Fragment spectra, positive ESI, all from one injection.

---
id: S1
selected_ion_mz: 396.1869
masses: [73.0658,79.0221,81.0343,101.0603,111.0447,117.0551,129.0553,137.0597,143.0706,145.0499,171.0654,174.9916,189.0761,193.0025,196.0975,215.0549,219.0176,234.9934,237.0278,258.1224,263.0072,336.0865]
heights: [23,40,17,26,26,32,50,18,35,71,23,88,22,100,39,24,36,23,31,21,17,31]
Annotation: Tentative composition C16H30NO10+. Another ion of the same compound would help confirm this. RT 2.1 min.

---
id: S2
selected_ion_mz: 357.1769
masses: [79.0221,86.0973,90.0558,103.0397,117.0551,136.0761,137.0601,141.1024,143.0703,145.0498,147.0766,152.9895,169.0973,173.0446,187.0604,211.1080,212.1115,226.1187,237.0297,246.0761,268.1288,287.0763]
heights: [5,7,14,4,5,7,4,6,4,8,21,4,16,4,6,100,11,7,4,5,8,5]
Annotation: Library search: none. Ranked ion formulas (unconfirmed): C15H25N4O6+ (score 0.43, explains 85%). By mass alone: 147.0766 C5H11N2O3+, 141.1024 C7H13N2O+, 136.0761 C8H10NO+, 117.0551 C5H9O3+, 90.0558 C3H8NO2+, 86.0973 C5H12N+. RT 2.1 min.

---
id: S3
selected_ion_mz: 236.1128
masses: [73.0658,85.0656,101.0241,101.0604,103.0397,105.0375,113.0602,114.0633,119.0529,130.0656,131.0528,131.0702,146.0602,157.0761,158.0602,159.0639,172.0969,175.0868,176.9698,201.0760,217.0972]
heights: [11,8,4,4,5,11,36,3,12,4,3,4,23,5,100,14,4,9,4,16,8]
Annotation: Tentative composition C9H18NO6+. This scan alone may not settle the call. Some main peaks are unassigned, so the spectrum may be mixed. RT 2.1 min.

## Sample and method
Species: Fusarium fujikuroi
Mass spectrometer: Q Exactive
Study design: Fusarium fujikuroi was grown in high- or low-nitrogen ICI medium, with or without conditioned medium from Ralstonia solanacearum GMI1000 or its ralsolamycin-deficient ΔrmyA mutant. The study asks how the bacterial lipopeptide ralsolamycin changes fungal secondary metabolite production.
Sample: treatment: conditioned medium of R. solanacearum GMI1000 (ralsolamycin producer); medium: high-nitrogen ICI medium (60 mM NH4NO3); material: culture extract
Title: Fusarium
